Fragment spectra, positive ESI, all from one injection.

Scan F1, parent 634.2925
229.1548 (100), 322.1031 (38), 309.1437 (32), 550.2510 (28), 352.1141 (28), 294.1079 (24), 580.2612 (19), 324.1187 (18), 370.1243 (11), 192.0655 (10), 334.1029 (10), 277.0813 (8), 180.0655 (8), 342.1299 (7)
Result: Neutral losses: 3 H2O to 580.2612. Retention 1.7 min.

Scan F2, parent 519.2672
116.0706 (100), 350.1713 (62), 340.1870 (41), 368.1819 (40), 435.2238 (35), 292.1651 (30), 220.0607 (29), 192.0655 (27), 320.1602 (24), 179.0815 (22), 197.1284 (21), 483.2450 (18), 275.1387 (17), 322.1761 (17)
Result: Ion formula probably C22H39N4O10+. Confidence 0.52. Retention 1.6 min.
Peaks: 116.0706 C5H10NO2+; 179.0815 C9H11N2O2+; 192.0655 C10H10NO3+; 197.1284 C10H17N2O2+; 220.0607 C11H10NO4+; 275.1387 C15H19N2O3+; 292.1651 C15H22N3O3+; 322.1761 C16H24N3O4+ loss of C6H15NO6; 340.1870 C16H26N3O5+ loss of C6H13NO5; 350.1713 C19H26O6+•; 368.1819 C17H26N3O6+ loss of C5H13NO4; 483.2450 C22H35N4O8+ loss of 2 H2O
Chance of each structure for C22H38N4O10 [M+H]+: 12% CC(C)CC(NC(=O)C(CCC(N)=O)NCC(=O)C(O)C(O)C(O)CO)C(=O)N1CCCC1C(=O)O (in silico); 88% none of these

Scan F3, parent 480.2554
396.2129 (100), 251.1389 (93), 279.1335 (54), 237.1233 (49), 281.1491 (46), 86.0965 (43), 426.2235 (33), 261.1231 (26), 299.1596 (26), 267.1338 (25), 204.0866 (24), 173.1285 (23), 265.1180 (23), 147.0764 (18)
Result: Ion formula probably C21H34N7O6+. This spectrum alone may not be enough to confirm it. Confidence 0.63. Retention 1.8 min.
Peaks: 86.0965 C5H12N+; 147.0764 C5H11N2O3+; 173.1285 C8H17N2O2+; 237.1233 C12H17N2O3+; 251.1389 C13H19N2O3+; 261.1231 C14H17N2O3+; 265.1180 C13H17N2O4+; 267.1338 C13H19N2O4+; 279.1335 C14H19N2O4+; 281.1491 C14H21N2O4+ loss of C7H13N5O2; 426.2235 C21H28N7O3+ loss of 3 H2O
Chance of each structure for C21H33N7O6 [M+H]+: 12% CC(NC(=O)C(N)CCCNC(=N)N)C(=O)NC(CO)C(=O)NC(Cc1ccccc1)C(=O)O (in silico); 88% none of these

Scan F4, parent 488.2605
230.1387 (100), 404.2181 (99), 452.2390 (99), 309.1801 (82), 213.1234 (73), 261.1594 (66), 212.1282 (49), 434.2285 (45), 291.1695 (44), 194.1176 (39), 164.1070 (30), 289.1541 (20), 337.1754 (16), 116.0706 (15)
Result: C22H38N3O9+; most likely C22H37N3O9 as [M+H]+. No structure assigned. Confidence 0.85. Retention 1.7 min.
Peaks: 116.0706 C5H10NO2+; 164.1070 C10H14NO+; 194.1176 C11H16NO2+; 212.1282 C11H18NO3+; 213.1234 C10H17N2O3+; 230.1387 C11H20NO4+; 261.1594 C15H21N2O2+; 291.1695 C16H23N2O3+ loss of C6H15NO6; 309.1801 C16H25N2O4+ loss of C6H13NO5; 337.1754 C17H25N2O5+ loss of C5H13NO4; 404.2181 C21H30N3O5+ loss of CH8O4; 434.2285 C22H32N3O6+ loss of 3 H2O; 452.2390 C22H34N3O7+ loss of 2 H2O
Chance of each structure for C22H37N3O9 [M+H]+: 9% CC(C)CC(NCC(=O)C(O)C(O)C(O)CO)C(=O)N1CCCC1C(=O)N1CCCC1C(=O)O (in silico); 5% CCC(C)C(NCC(=O)C(O)C(O)C(O)CO)C(=O)N1CCCC1C(=O)N1CCCC1C(=O)O (in silico); 86% none of these

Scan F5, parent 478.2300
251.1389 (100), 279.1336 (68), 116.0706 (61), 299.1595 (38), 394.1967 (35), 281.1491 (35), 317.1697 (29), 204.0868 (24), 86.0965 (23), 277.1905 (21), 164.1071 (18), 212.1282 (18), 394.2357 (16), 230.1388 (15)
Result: Ion formula probably C22H32N5O7+. A better scan would help confirm this. Confidence 0.68. Retention 1.7 min.
Peaks: 86.0965 C5H12N+; 116.0706 C5H10NO2+; 164.1071 C10H14NO+; 212.1282 C11H18NO3+; 251.1389 C13H19N2O3+; 277.1905 C16H25N2O2+; 279.1336 C14H19N2O4+ loss of C8H13N3O3; 281.1491 C14H21N2O4+ loss of C8H11N3O3; 299.1595 C14H23N2O5+ loss of C8H9N3O2; 317.1697 C14H25N2O6+ loss of C8H7N3O; 394.1967 C19H28N3O6+ loss of C3H4N2O; 394.2357 C20H32N3O5+ loss of C2N2O2

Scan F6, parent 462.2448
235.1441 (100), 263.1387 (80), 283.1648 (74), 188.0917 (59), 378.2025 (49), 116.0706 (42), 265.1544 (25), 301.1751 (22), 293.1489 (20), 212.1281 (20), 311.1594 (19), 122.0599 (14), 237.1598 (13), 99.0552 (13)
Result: C20H36N3O9+; most likely C20H35N3O9 as [M+H]+. No structure assigned. Confidence 0.88. Retention 1.6 min.
Peaks: 99.0552 C4H7N2O+; 116.0706 C5H10NO2+; 122.0599 C7H8NO+; 188.0917 C8H14NO4+; 212.1281 C11H18NO3+; 235.1441 C13H19N2O2+; 237.1598 C13H21N2O2+; 265.1544 C14H21N2O3+ loss of C6H15NO6; 283.1648 C14H23N2O4+ loss of C6H13NO5; 301.1751 C14H25N2O5+ loss of C6H11NO4; 311.1594 C15H23N2O5+ loss of C5H13NO4; 378.2025 C19H28N3O5+ loss of CH8O4
Chance of each structure for C20H35N3O9 [M+H]+: 7% CC(C)CC(NC(=O)C(C)NCC(=O)C(O)C(O)C(O)CO)C(=O)N1CCCC1C(=O)O (in silico); 5% CCC(C)C(NC(=O)C(C)NCC(=O)C(O)C(O)C(O)CO)C(=O)N1CCCC1C(=O)O (in silico); 88% none of these

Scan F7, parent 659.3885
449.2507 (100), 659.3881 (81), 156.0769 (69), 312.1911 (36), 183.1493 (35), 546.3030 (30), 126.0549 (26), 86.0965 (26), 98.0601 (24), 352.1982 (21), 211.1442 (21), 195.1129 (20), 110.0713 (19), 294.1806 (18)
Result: C32H51N8O7+; most likely C32H50N8O7 as [M+H]+. No structure assigned. Confidence 0.85. Retention 1.7 min.
Peaks: 86.0965 C5H12N+; 98.0601 C5H8NO+; 110.0713 C5H8N3+; 126.0549 C6H8NO2+; 156.0769 C6H10N3O2+; 183.1493 C10H19N2O+; 195.1129 C10H15N2O2+; 211.1442 C11H19N2O2+; 294.1806 C15H24N3O3+; 352.1982 C16H26N5O4+; 546.3030 C26H40N7O6+ loss of C6H11NO; 659.3881 precursor
Chance of each structure for C32H50N8O7 [M+H]+: 8% CC(C)CC(N)C(=O)N1CCCC1C(=O)N1CCCC1C(=O)N1CCCC1C(=O)NC(C(=O)NC(Cc1cnc[nH]1)C(=O)O)C(C)C (in silico); 4% CCC(C)C(N)C(=O)N1CCCC1C(=O)N1CCCC1C(=O)N1CCCC1C(=O)NC(C(=O)NC(Cc1cnc[nH]1)C(=O)O)C(C)C (in silico); 88% none of these

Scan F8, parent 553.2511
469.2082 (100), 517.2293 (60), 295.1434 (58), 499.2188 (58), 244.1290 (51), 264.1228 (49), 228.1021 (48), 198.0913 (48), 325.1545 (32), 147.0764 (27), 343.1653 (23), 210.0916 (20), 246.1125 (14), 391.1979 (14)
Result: C25H37N4O10+; most likely C25H36N4O10 as [M+H]+. No structure assigned. Class: Carboxylic acids and derivatives. Confidence 0.88. Retention 1.7 min.
Peaks: 147.0764 C5H11N2O3+; 198.0913 C13H12NO+; 210.0916 C14H12NO+; 228.1021 C14H14NO2+; 244.1290 C10H18N3O4+; 246.1125 C14H16NO3+; 264.1228 C14H18NO4+; 295.1434 C18H19N2O2+; 325.1545 C19H21N2O3+; 343.1653 C19H23N2O4+; 391.1979 C19H27N4O5+ loss of C6H10O5; 499.2188 C25H31N4O7+ loss of 3 H2O; 517.2293 C25H33N4O8+ loss of 2 H2O
Chance of each structure for C25H36N4O10 [M+H]+: 15% NC(=O)CCC(NC(=O)C1CCCN1C(=O)C(Cc1ccccc1)NCC(=O)C(O)C(O)C(O)CO)C(=O)O (in silico); 85% none of these

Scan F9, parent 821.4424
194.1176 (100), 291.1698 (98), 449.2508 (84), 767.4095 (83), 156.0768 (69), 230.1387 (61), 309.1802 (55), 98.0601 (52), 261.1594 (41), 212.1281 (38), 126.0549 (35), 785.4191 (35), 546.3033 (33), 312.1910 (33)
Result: Neutral losses: 2 H2O to 785.4191, 3 H2O to 767.4095. Retention 1.6 min.

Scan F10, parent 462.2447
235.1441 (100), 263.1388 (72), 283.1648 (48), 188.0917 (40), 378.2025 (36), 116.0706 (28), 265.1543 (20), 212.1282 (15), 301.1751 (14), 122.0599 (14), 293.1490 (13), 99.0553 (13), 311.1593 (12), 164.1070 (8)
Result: C20H36N3O9+; most likely C20H35N3O9 as [M+H]+. No structure assigned. Confidence 0.88. Retention 1.7 min.
Peaks: 99.0553 C4H7N2O+; 116.0706 C5H10NO2+; 122.0599 C7H8NO+; 164.1070 C10H14NO+; 188.0917 C8H14NO4+; 212.1282 C11H18NO3+; 235.1441 C13H19N2O2+; 265.1543 C14H21N2O3+ loss of C6H15NO6; 283.1648 C14H23N2O4+ loss of C6H13NO5; 301.1751 C14H25N2O5+ loss of C6H11NO4; 311.1593 C15H23N2O5+ loss of C5H13NO4; 378.2025 C19H28N3O5+ loss of CH8O4
Chance of each structure for C20H35N3O9 [M+H]+: 7% CC(C)CC(NC(=O)C(C)NCC(=O)C(O)C(O)C(O)CO)C(=O)N1CCCC1C(=O)O (in silico); 5% CCC(C)C(NC(=O)C(C)NCC(=O)C(O)C(O)C(O)CO)C(=O)N1CCCC1C(=O)O (in silico); 88% none of these

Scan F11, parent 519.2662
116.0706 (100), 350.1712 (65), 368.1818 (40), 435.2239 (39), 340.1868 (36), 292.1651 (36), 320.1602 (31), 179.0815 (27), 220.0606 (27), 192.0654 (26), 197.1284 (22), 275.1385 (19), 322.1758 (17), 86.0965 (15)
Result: Ion formula probably C22H39N4O10+. Confidence 0.52. Retention 1.7 min.
Peaks: 86.0965 C5H12N+; 116.0706 C5H10NO2+; 179.0815 C9H11N2O2+; 192.0654 C10H10NO3+; 197.1284 C10H17N2O2+; 220.0606 C11H10NO4+; 275.1385 C15H19N2O3+; 292.1651 C15H22N3O3+; 322.1758 C16H24N3O4+ loss of C6H15NO6; 340.1868 C16H26N3O5+ loss of C6H13NO5; 350.1712 C19H26O6+•; 368.1818 C17H26N3O6+ loss of C5H13NO4
Chance of each structure for C22H38N4O10 [M+H]+: 12% CC(C)CC(NC(=O)C(CCC(N)=O)NCC(=O)C(O)C(O)C(O)CO)C(=O)N1CCCC1C(=O)O (in silico); 88% none of these

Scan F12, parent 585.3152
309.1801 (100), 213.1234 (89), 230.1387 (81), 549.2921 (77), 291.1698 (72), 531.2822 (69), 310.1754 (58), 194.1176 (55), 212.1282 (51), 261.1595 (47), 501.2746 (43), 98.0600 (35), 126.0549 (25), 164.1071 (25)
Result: C27H45N4O10+; most likely C27H44N4O10 as [M+H]+. No structure assigned. Confidence 0.88. Retention 1.8 min.
Peaks: 98.0600 C5H8NO+; 126.0549 C6H8NO2+; 164.1071 C10H14NO+; 194.1176 C11H16NO2+; 212.1282 C11H18NO3+; 213.1234 C10H17N2O3+; 230.1387 C11H20NO4+; 261.1595 C15H21N2O2+; 291.1698 C16H23N2O3+; 309.1801 C16H25N2O4+; 310.1754 C15H24N3O4+; 531.2822 C27H39N4O7+ loss of 3 H2O; 549.2921 C27H41N4O8+ loss of 2 H2O
Chance of each structure for C27H44N4O10 [M+H]+: 11% CC(C)CC(NCC(=O)C(O)C(O)C(O)CO)C(=O)N1CCCC1C(=O)N1CCCC1C(=O)N1CCCC1C(=O)O (in silico); 3% CCC(C)C(NCC(=O)C(O)C(O)C(O)CO)C(=O)N1CCCC1C(=O)N1CCCC1C(=O)N1CCCC1C(=O)O (in silico); 86% none of these

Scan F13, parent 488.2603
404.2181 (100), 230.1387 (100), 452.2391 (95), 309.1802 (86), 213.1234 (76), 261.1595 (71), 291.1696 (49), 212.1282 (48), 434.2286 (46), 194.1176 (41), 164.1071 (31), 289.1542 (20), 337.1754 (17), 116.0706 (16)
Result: C22H38N3O9+; most likely C22H37N3O9 as [M+H]+. No structure assigned. Confidence 0.85. Retention 1.8 min.
Peaks: 116.0706 C5H10NO2+; 164.1071 C10H14NO+; 194.1176 C11H16NO2+; 212.1282 C11H18NO3+; 213.1234 C10H17N2O3+; 230.1387 C11H20NO4+; 261.1595 C15H21N2O2+; 291.1696 C16H23N2O3+ loss of C6H15NO6; 309.1802 C16H25N2O4+ loss of C6H13NO5; 337.1754 C17H25N2O5+ loss of C5H13NO4; 404.2181 C21H30N3O5+ loss of CH8O4; 434.2286 C22H32N3O6+ loss of 3 H2O; 452.2391 C22H34N3O7+ loss of 2 H2O
Chance of each structure for C22H37N3O9 [M+H]+: 9% CC(C)CC(NCC(=O)C(O)C(O)C(O)CO)C(=O)N1CCCC1C(=O)N1CCCC1C(=O)O (in silico); 5% CCC(C)C(NCC(=O)C(O)C(O)C(O)CO)C(=O)N1CCCC1C(=O)N1CCCC1C(=O)O (in silico); 86% none of these

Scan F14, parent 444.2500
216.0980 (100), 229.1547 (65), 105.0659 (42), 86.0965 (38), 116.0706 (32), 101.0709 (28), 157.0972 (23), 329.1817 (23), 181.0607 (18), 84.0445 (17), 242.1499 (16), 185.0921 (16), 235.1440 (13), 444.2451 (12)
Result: Formula candidates: C24H34N3O5+ (score 0.15, explains 92%). Low-mass fragments fit 116.0706 C5H10NO2+, 101.0709 C4H9N2O+, 86.0965 C5H12N+, 84.0445 C4H6NO+. Retention 1.7 min.

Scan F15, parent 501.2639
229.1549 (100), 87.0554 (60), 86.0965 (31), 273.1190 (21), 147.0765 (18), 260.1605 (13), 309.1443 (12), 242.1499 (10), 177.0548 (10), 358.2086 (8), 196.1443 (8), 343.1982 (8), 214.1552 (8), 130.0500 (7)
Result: C21H37N6O8+; most likely C21H36N6O8 as [M+H]+. No structure assigned. A better scan would help confirm this. Confidence 0.79. Retention 1.8 min.
Peaks: 86.0965 C5H12N+; 87.0554 C3H7N2O+; 130.0500 C5H8NO3+; 147.0765 C5H11N2O3+; 177.0548 C10H9O3+; 196.1443 C10H18N3O+; 214.1552 C10H20N3O2+; 229.1549 C11H21N2O3+; 242.1499 C11H20N3O3+; 260.1605 C11H22N3O4+; 273.1190 C10H17N4O5+; 309.1443 C15H21N2O5+ loss of C6H16N4O3; 343.1982 C15H27N4O5+ loss of C6H10N2O3; 358.2086 C15H28N5O5+ loss of C6H9NO3

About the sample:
Species: Zea mays
Instrument: Q-Exactive
Preparation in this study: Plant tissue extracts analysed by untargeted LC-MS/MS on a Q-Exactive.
Time: time point T3
Treatment: uninoculated control
Material: seed
Project: Corn Time Laps II
Repository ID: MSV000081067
